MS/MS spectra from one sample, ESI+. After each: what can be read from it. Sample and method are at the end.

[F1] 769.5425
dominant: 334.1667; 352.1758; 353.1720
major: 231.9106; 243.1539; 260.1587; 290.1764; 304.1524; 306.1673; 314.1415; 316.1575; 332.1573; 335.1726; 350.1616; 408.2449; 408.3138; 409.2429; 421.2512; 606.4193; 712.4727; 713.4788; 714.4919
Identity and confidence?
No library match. Formula: undetermined. Precursor loses C4H8 to 713.4788. RT 10.2 min.

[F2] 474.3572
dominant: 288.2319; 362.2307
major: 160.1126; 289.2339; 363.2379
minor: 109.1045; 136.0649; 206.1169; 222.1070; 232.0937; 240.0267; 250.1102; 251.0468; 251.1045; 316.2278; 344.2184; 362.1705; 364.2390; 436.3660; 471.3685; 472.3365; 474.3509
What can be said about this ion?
Fragment formulas: 362.2307 C21H32NO4+, 288.2319 C19H30NO+. Tentative composition C29H48NO4+. RT 10.3 min.

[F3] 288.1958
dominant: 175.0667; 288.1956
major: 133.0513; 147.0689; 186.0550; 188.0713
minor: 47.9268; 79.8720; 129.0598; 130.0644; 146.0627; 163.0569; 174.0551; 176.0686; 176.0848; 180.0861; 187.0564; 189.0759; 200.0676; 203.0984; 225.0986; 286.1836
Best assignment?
Main product ions: 188.0713 C11H10NO2+, 174.0551 C10H8NO2+, 130.0644 C9H8N+. The ion is C18H26NO2+. RT 10.4 min.

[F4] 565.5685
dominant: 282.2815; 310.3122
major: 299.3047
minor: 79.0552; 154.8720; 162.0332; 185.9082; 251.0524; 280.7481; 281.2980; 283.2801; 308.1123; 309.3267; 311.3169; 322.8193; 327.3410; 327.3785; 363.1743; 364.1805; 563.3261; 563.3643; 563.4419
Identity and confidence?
Assigned ions: 309.3267 C20H41N2+, 299.3047 C18H39N2O+, 79.0552 C6H7+. Tentative composition C36H73N2O2+. RT 10.4 min.

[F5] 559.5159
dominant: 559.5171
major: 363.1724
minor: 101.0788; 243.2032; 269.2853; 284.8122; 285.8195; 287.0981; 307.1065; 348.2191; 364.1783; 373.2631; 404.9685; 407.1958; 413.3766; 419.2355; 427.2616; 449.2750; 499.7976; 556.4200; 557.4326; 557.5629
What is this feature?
Tentative composition C34H68N2NaO2+. Another ion of the same compound would help confirm this. RT 10.5 min.

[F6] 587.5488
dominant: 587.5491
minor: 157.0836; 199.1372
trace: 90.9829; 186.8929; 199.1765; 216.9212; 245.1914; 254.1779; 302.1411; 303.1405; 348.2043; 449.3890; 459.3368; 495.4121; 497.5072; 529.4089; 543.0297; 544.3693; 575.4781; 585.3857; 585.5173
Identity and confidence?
Tentative composition C36H72N2NaO2+. Another ion of the same compound would help confirm this. RT 10.5 min.

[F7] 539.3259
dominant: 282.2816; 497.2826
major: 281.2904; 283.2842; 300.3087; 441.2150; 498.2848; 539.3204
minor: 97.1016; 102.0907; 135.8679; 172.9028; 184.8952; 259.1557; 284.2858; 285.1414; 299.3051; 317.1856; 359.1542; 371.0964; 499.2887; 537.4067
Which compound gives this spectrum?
Tentative composition C31H49NaO4P+. Another ion of the same compound would help confirm this. Some main peaks are unassigned, so the spectrum may be mixed. RT 10.5 min.

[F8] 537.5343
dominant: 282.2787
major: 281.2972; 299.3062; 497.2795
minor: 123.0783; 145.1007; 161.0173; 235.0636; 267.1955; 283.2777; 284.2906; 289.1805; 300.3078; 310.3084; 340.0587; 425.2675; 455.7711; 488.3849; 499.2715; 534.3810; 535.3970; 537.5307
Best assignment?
Main product ions: 310.3084 C20H40NO+, 299.3062 C18H39N2O+, 282.2787 C18H36NO+, 145.1007 C11H13+. Tentative composition C34H69N2O2+. RT 10.5 min.

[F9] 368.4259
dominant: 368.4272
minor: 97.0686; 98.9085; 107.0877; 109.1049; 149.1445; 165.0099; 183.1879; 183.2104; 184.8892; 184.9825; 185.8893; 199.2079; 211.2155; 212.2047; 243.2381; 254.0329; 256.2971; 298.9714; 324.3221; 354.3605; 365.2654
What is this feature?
Tentative composition C25H54N+. A better scan would help confirm this. RT 10.7 min.

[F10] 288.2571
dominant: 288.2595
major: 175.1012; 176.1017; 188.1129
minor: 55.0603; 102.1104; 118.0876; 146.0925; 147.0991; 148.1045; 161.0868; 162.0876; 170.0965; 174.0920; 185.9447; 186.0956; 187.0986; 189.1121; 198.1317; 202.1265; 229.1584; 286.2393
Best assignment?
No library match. Formula: undetermined. RT 10.9 min.

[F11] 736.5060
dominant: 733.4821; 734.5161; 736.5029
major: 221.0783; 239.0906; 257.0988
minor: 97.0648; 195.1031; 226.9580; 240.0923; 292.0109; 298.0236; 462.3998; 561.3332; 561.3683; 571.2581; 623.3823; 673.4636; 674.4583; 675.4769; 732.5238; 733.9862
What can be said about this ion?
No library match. Formula: undetermined. RT 11.0 min.

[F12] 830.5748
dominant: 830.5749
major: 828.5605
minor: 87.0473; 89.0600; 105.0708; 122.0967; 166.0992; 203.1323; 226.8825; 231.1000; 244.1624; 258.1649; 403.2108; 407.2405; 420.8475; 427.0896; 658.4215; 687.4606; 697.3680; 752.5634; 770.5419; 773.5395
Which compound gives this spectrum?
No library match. Formula: undetermined. Low-mass fragments fit 122.0967 C8H12N+, 105.0708 C8H9+, 89.0600 C4H9O2+. Possible markers: 89.0600 (polyethylene glycol unit). RT 11.0 min.

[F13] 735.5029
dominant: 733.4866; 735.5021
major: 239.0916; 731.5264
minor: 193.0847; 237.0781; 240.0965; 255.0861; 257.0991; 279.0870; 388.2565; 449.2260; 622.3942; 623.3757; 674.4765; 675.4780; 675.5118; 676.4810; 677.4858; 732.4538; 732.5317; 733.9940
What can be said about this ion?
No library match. Formula: undetermined. Precursor loses C2H4O2 to 675.4780. RT 11.0 min.

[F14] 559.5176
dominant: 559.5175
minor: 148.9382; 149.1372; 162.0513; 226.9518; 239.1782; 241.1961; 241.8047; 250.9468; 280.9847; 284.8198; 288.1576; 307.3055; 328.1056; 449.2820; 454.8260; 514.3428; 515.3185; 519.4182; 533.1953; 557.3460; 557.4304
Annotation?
Tentative composition C34H68N2NaO2+. Another ion of the same compound would help confirm this. RT 11.0 min.

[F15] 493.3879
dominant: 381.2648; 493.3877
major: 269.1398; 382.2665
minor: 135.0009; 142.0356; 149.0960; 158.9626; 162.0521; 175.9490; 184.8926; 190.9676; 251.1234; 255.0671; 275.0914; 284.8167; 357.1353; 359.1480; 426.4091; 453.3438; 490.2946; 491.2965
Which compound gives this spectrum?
Tentative composition C28H54NaO5+. A better scan would help confirm this. RT 11.4 min.

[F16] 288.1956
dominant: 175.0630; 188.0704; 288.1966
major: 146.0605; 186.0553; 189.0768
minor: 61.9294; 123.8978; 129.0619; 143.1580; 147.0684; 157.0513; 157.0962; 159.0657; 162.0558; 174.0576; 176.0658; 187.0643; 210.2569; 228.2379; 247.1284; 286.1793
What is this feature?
Peaks explained: 188.0704 C11H10NO2+, 162.0558 C9H8NO2+, 146.0605 C9H8NO+. The ion is C18H26NO2+. RT 11.4 min.

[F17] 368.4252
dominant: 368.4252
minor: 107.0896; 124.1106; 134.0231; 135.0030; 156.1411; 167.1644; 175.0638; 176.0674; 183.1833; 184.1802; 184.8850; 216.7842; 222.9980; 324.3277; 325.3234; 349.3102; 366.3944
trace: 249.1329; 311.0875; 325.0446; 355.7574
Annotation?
Tentative composition C25H54N+. A better scan would help confirm this. RT 11.5 min.

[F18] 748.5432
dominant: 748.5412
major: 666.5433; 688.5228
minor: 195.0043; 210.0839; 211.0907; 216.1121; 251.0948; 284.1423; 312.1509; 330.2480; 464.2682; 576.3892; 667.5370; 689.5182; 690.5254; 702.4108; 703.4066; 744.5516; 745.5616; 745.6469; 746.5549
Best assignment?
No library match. Formula: undetermined. Precursor loses C2H4O2 to 688.5228. RT 11.5 min.

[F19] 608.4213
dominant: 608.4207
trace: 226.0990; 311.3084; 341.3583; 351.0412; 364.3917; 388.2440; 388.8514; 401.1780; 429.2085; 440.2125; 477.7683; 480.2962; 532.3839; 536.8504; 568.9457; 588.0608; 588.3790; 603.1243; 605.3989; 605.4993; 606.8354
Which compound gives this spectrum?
Tentative composition C38H55N3NaO2+. Another ion of the same compound would help confirm this. RT 11.8 min.

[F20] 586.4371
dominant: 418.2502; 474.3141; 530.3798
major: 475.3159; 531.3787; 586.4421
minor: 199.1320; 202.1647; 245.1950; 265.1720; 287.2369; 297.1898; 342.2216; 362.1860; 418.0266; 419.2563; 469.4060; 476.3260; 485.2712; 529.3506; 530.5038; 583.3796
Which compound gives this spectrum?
Tentative composition C38H56N3O2+. A better scan would help confirm this. RT 11.8 min.

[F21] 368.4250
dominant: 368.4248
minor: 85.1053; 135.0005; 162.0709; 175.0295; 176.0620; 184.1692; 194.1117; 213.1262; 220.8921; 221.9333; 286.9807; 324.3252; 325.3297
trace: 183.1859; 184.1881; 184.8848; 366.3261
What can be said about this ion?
Tentative composition C25H54N+. A better scan would help confirm this. RT 12.0 min.

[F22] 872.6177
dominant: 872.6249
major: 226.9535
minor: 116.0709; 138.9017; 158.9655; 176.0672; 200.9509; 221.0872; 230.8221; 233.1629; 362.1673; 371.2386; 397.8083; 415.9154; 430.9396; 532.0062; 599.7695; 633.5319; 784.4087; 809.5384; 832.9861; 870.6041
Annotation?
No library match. Formula: undetermined. Low-mass fragments fit 116.0709 C5H10NO2+. RT 12.1 min.

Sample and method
Species named by the depositors: Homo sapiens
MS platform: maXis
Preparation in this study: Isolates grown on Todd Hewitt agar plates, extracted and analyzed by LC-MS on a maXis qTOF.
Medium: Todd Hewitt agar
Material: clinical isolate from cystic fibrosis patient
Data set: CF Strains Todd Hewitt Agar
Tags: Cystic fibrosis, bacterial isolates
